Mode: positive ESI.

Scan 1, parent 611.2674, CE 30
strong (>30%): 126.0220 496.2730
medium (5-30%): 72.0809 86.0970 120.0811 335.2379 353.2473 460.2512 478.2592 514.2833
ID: Tentative composition C26H47N2O10S2+. A better scan would help confirm this. Eluted at 10.7 min.

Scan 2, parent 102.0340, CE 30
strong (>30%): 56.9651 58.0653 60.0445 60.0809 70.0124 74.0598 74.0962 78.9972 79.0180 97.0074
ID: Unassigned. The spectrum may be mixed. Eluted at 10.7 min.

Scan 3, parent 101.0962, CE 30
strong (>30%): 55.0546 [C4H7+ (C2H6O lost)] 59.0493 [C3H7O+ (C3H6 lost)] 83.0861 [C6H11+ (H2O lost)]
medium (5-30%): 101.0959 [C6H13O+ (precursor)]
ID: Likely formula C6H12O ([M+H]+, ion C6H13O+). Eluted at 10.7 min.

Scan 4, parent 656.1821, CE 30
strong (>30%): 175.0390 [C10H7O3+] 207.0654 [C11H11O4+]
medium (5-30%): 86.0970 119.0495 [C8H7O+] 147.0446 [C9H7O2+] 181.0504 [C9H9O4+]
weak (<5%): 70.0652
ID: Likely formula C28H30O17 ([M+NH4]+, ion C28H34NO17+). Class: Organooxygen compounds. Eluted at 10.7 min.

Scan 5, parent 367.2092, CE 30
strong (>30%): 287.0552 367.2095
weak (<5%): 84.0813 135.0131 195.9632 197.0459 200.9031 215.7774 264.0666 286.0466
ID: The ion is C18H32NaO6+. This ion alone may not settle the call. Eluted at 10.8 min.

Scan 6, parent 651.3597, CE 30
strong (>30%): 212.1281 [C11H18NO3+] 264.1232 [C14H18NO4+] 311.1754 [C19H23N2O2+] 341.1868 [C20H25N2O3+] 359.1964 [C20H27N2O4+] 369.1812 [C21H25N2O4+] 387.1916 [C21H27N2O5+] 452.2558 [C28H36O5+•] 482.2654 [C29H38O6+•] 597.3300 [C32H45N4O7+ (3 H2O lost)]
ID: Tentative composition C32H51N4O10+. Eluted at 10.8 min.

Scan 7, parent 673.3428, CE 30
strong (>30%): 673.3426 [C32H50N4NaO10+ (precursor)]
medium (5-30%): 70.0653 [C4H8N+] 72.0808 [C4H10N+] 84.0811 [C5H10N+] 86.0970 [C5H12N+] 129.1023 [C6H13N2O+] 319.1642 414.2365 [C21H33N3NaO4+] 511.2864 [C23H42N3NaO8+•] 553.2983 [C27H46NaO10+ (C5H4N4 lost)]
ID: Tentative composition C32H50N4NaO10+. Eluted at 10.8 min.

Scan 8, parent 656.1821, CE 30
strong (>30%): 175.0391 [C10H7O3+] 207.0653 [C11H11O4+]
medium (5-30%): 70.0653 72.0808 86.0970 119.0493 [C8H7O+] 147.0445 [C9H7O2+] 181.0499 [C9H9O4+]
weak (<5%): 85.0287 129.1021
ID: Tentative composition C28H34NO17+. Eluted at 10.8 min.

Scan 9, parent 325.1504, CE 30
strong (>30%): 220.1082 [C11H14N3O2+ (C3H7NO3 lost)] 307.1391 325.1508 [C14H21N4O5+ (precursor)]
medium (5-30%): 70.0652 [C4H8N+] 116.0705 [C5H10NO2+] 122.0965 [C8H12N+] 208.8448 248.1037 [C12H14N3O3+ (C2H7NO2 lost)] 265.1295 [C12H17N4O3+ (C2H4O2 lost)] 289.1816
ID: Likely formula C14H20N4O5 ([M+H]+, ion C14H21N4O5+). Class: Carboxylic acids and derivatives. Eluted at 10.9 min.

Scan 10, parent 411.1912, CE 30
strong (>30%): 147.0443 [C9H7O2+ coumaroyl acylium] 177.0548 [C10H9O3+ feruloyl acylium] 235.1444 [C13H19N2O2+ (piece *NCCCCNC(=O)C=Cc1ccc(O)cc1)] 265.1544 [C14H21N2O3+ (C9H6O2 lost)]
medium (5-30%): 72.0807 [C4H10N+] 145.0285 [C9H5O2+]
weak (<5%): 89.1076 [C4H13N2+] 218.1172 248.1280 [C14H18NO3+ (piece *CCCCNC(=O)C=Cc1ccc(O)c(OC)c1)] 265.1246
ID: [M+H]+ of C23H26N2O5, probably COc1cc(C=CC(=O)NCCCCNC(=O)C=Cc2ccc(O)cc2)ccc1O. Class: Cinnamic acids and derivatives. Eluted at 10.9 min.
Chance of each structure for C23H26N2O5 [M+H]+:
COc1cc(C=CC(=O)NCCCCNC(=O)C=Cc2ccc(O)cc2)ccc1O 0.72
Coumaroyl feruloylputrescine, COc1cc(C=CC(=O)N(CCCCN)C(=O)C=Cc2ccc(O)cc2)ccc1O 0.04
not listed 0.24

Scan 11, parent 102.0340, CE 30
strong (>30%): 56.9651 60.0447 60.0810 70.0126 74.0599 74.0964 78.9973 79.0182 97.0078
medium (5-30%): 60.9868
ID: Unassigned. The spectrum may be mixed. Eluted at 10.9 min.

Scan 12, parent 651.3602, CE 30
strong (>30%): 86.0969 [C5H12N+] 264.1233 [C14H18NO4+] 311.1753 [C19H23N2O2+] 341.1856 [C20H25N2O3+] 359.1967 [C20H27N2O4+] 369.1812 [C21H25N2O4+] 452.2542 482.2650 500.2749 [C27H38N3O6+ (C5H13NO4 lost)] 597.3291 [C32H45N4O7+ (3 H2O lost)]
ID: Tentative composition C32H51N4O10+. Eluted at 10.9 min.

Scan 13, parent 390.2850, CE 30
strong (>30%): 84.0809 [C5H10N+] 116.0709 [C5H10NO2+] 181.7784 273.1847 [C18H25O2+ (C2H15NO4 lost)]
ID: Tentative composition C20H40NO6+. Eluted at 10.9 min.

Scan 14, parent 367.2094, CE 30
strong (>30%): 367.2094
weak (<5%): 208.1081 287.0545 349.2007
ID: The ion is C18H32NaO6+. This ion alone may not settle the call. Eluted at 10.9 min.

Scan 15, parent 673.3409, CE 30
strong (>30%): 86.0969 [C5H12N+] 673.3428 [C32H50N4NaO10+ (precursor)]
medium (5-30%): 70.0651 [C4H8N+] 72.0808 [C4H10N+] 84.0453 [C4H6NO+] 84.0812 [C5H10N+] 102.0551 [C4H8NO2+] 129.1018 [C6H13N2O+] 511.2881 553.3003
ID: Tentative composition C32H50N4NaO10+. A better scan would help confirm this. The spectrum may be mixed. Eluted at 10.9 min.

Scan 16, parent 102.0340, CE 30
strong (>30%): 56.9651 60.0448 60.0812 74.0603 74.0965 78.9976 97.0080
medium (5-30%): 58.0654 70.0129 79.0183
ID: No confident match or formula. The spectrum may be mixed. Eluted at 11.0 min.

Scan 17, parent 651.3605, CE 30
strong (>30%): 86.0969 [C5H12N+] 264.1232 [C14H18NO4+] 311.1753 [C19H23N2O2+] 341.1859 [C20H25N2O3+] 359.1957 369.1805 [C21H25N2O4+] 452.2542 482.2662 [C29H38O6+•] 500.2765 [C27H38N3O6+ (C5H13NO4 lost)] 597.3288 [C32H45N4O7+ (3 H2O lost)]
ID: Tentative composition C32H51N4O10+. Eluted at 11.0 min.

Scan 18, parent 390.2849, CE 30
strong (>30%): 69.0125 72.0808 [C4H10N+] 86.0966 [C5H12N+] 118.0870 [C5H12NO2+] 133.9199 175.9479
ID: Tentative composition C20H40NO6+. Eluted at 11.0 min.

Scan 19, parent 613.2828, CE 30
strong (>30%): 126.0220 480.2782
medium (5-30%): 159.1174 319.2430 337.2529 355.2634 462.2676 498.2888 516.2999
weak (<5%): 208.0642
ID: The ion is C26H49N2O10S2+. Eluted at 11.0 min.

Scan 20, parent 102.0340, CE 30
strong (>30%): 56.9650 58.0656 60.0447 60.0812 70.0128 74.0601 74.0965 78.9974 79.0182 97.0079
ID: Not annotated. The spectrum may be mixed. Eluted at 11.0 min.

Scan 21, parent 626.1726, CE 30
strong (>30%): 177.0549 [C10H9O3+]
medium (5-30%): 70.0654 72.0809 86.0969 117.0337 [C8H5O+] 120.0815 145.0287 [C9H5O2+] 181.0498 [C9H9O4+] 371.9808
weak (<5%): 306.2408
ID: Likely formula C27H28O16 ([M+NH4]+, ion C27H32NO16+). Eluted at 11.1 min.

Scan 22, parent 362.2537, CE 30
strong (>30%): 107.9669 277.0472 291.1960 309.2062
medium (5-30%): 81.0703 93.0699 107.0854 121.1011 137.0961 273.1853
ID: Likely formula C18H32O6 ([M+NH4]+, ion C18H36NO6+). Some main peaks are unassigned, so the spectrum may be mixed. Eluted at 11.1 min.

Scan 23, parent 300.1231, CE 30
strong (>30%): 255.0653 [C15H11O4+ (C2H7N lost)]
weak (<5%): 255.0342 255.0964
ID: Tentative composition C17H18NO4+. Eluted at 11.1 min.

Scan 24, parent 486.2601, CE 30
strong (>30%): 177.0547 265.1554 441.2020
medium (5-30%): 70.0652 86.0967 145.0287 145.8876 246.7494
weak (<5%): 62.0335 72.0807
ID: Neutral losses: C2H7N to 441.2020. Formula candidates: C26H36N3O6+ (score 0.65, explains 85%). Top candidate: [M+H]+ of C26H35N3O6. Assuming C26H36N3O6+: assigned ions: 441.2020 C24H29N2O6+, 265.1554 C14H21N2O3+, 177.0547 C10H9O3+, 145.0287 C9H5O2+, 86.0967 C5H12N+, 72.0807 C4H10N+, 70.0652 C4H8N+. Eluted at 11.1 min.

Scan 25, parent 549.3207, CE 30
strong (>30%): 86.0970 [C5H12N+] 126.0223 [C2H8NO3S+] 208.7639 460.2511 [C26H38NO4S+ (H11NO4 lost)] 478.2634 [C26H40NO5S+ (H9NO3 lost)] 496.2720 [C26H42NO6S+ (2 H2O + NH3 lost)] 514.2809
medium (5-30%): 70.0655 [C4H8N+] 84.0815 [C5H10N+] 335.2386
ID: Likely formula C26H45NO8S ([M+NH4]+, ion C26H49N2O8S+). Class: Steroids and steroid derivatives. A better scan would help confirm this. Eluted at 11.2 min.
Chance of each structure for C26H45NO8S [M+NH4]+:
CC(CCC(=O)NCCS(=O)(=O)O)C1CCC2(O)C3C(O)CC4CC(O)CC(O)C4(C)C3CCC12C 0.08
CC(CCC(=O)NCCS(=O)(=O)O)C1CCC2C3C(O)CC4C(O)C(O)CCC4(C)C3CC(O)C12C 0.04
CC(CCC(=O)NCCS(=O)(=O)O)C1CCC2C3C(O)C(O)C4CC(O)C(O)CC4(C)C3CCC12C (in silico) 0.04
not listed 0.84

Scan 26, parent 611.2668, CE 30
strong (>30%): 335.2371 460.2519 478.2625 514.2838 [C26H44NO7S+ (H3NO3S lost)]
medium (5-30%): 126.0222 [C2H8NO3S+] 208.0640 [C7H14NO4S+] 227.1432 [C16H19O+] 317.2264 496.2738 531.3106 [C26H47N2O7S+ (SO3 lost)]
ID: Likely formula C26H43NO10S2 ([M+NH4]+, ion C26H47N2O10S2+). Eluted at 11.2 min.
Chance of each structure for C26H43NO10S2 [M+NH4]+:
CC(CCC(=O)NCCS(=O)(=O)O)C1CCC2C3C(=O)CC4CC(OS(=O)(=O)O)CCC4(C)C3CC(O)C12C (in silico) 0.11
CC(CCC(=O)NCCS(=O)(=O)O)C1CCC2C3C(O)CC4CC(=O)CCC4(C)C3CC(OS(=O)(=O)O)C12C (in silico) 0.03
not listed 0.86

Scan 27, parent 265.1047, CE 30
strong (>30%): 265.1047 [C12H18NaO5+ (precursor)]
medium (5-30%): 221.1146 [C11H18NaO3+ (CO2 lost)]
weak (<5%): 93.0495 157.9288 177.0550 [C10H9O3+ (C2H9NaO2 lost)] 247.1349
ID: Tentative composition C12H18NaO5+. Eluted at 11.2 min.

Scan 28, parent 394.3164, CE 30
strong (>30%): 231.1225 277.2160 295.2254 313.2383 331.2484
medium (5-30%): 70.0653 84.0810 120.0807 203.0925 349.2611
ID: Low-mass fragments fit 120.0807 C8H10N+, 84.0810 C5H10N+, 70.0653 C4H8N+. Eluted at 11.3 min.

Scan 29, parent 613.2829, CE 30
strong (>30%): 86.0969 [C5H12N+] 157.1338 [C8H17N2O+] 480.2783
medium (5-30%): 70.0652 [C4H8N+] 72.0808 [C4H10N+] 126.0221 [C2H8NO3S+] 185.1288 [C9H17N2O2+] 242.1503 337.2527 462.2673
ID: The ion is C26H49N2O10S2+. Class: Steroids and steroid derivatives. The spectrum may be mixed. Eluted at 11.3 min.

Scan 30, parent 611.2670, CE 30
strong (>30%): 335.2372 460.2516 478.2628 514.2838 [C26H44NO7S+ (H3NO3S lost)]
medium (5-30%): 86.0969 [C5H12N+] 126.0220 [C2H8NO3S+] 208.0640 [C7H14NO4S+] 317.2274 [C24H29+] 496.2738 531.3130
ID: Likely formula C26H43NO10S2 ([M+NH4]+, ion C26H47N2O10S2+). Eluted at 11.3 min.
Chance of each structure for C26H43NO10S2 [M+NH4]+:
CC(CCC(=O)NCCS(=O)(=O)O)C1CCC2C3C(=O)CC4CC(OS(=O)(=O)O)CCC4(C)C3CC(O)C12C (in silico) 0.11
CC(CCC(=O)NCCS(=O)(=O)O)C1CCC2C3C(O)CC4CC(=O)CCC4(C)C3CC(OS(=O)(=O)O)C12C (in silico) 0.03
not listed 0.86

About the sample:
Instrument: Thermo Q Exactive Orbitrap
Run type: pooled QC
Sample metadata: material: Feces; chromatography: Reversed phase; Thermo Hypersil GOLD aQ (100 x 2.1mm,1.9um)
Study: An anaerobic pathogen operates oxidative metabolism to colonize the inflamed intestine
